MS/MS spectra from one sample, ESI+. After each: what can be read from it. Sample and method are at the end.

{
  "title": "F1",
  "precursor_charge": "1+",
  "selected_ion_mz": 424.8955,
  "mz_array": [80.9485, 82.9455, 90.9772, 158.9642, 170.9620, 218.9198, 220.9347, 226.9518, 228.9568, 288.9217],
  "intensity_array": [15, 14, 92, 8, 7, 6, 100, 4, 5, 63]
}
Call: Reads as inorganic or metal-containing ion. Confidence 0.80. Retention 34 s.

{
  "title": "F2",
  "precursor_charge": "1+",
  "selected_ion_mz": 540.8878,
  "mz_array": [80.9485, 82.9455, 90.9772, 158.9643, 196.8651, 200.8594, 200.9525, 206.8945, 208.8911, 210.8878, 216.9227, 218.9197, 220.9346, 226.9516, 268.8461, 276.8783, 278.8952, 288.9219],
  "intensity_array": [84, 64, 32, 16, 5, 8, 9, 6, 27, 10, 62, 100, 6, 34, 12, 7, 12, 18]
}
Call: Reads as inorganic or metal-containing ion. Confidence 0.80. Retention 34 s.

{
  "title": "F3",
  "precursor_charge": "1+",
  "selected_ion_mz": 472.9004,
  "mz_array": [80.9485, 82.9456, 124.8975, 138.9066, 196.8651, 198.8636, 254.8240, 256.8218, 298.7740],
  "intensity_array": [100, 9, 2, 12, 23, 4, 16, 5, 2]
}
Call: Reads as inorganic or metal-containing ion. Confidence 0.80. Retention 35 s.

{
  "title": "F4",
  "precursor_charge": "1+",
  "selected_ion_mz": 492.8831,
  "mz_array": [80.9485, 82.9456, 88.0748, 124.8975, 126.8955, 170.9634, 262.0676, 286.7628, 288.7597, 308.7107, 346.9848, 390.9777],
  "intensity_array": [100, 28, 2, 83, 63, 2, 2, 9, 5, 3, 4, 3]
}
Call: Reads as inorganic or metal-containing ion. Confidence 0.80. Retention 35 s.

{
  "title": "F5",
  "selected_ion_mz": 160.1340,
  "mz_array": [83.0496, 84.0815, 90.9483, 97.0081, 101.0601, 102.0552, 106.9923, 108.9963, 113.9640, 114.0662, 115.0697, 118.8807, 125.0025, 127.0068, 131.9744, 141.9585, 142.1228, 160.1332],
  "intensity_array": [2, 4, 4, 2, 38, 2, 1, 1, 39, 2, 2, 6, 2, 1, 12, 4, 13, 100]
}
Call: Best ion formula, uncertain: C8H18NO2+. Retention 38 s.

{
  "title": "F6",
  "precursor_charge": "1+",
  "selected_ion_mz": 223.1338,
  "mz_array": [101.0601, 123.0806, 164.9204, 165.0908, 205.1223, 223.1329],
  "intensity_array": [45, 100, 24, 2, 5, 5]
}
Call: C13H19O3+; most likely C13H18O3 as [M+H]+. No structure assigned. Confidence 0.89. Retention 39 s.
Peak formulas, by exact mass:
- 101.0601 C5H9O2+
- 205.1223 C13H17O2+
- 223.1329 C13H19O3+ (precursor)

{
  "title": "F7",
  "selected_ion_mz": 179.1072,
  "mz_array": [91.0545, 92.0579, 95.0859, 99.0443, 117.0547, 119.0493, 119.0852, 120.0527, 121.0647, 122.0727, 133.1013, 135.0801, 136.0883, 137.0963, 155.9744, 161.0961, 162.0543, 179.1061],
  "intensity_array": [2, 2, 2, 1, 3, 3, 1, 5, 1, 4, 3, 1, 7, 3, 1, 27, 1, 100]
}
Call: C11H15O2+; most likely C11H14O2 as [M+H]+. No structure assigned. Confidence 0.86. Retention 39 s.
Peak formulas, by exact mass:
- 91.0545 C7H7+
- 95.0859 C7H11+
- 99.0443 C5H7O2+
- 119.0493 C8H7O+
- 119.0852 C9H11+
- 121.0647 C8H9O+
- 122.0727 C8H10O+•
- 133.1013 C10H13+
- 135.0801 C9H11O+
- 136.0883 C9H12O+•
- 161.0961 C11H13O+
- 179.1061 C11H15O2+ (precursor)

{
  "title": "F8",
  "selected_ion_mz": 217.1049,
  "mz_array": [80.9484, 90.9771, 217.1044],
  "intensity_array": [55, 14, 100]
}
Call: Reads as inorganic or metal-containing ion. This scan alone may not settle the call. Confidence 0.77. Retention 40 s.

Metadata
Instrument: Q Exactive
Sample metadata: run type: blank; method: positive mode
Title: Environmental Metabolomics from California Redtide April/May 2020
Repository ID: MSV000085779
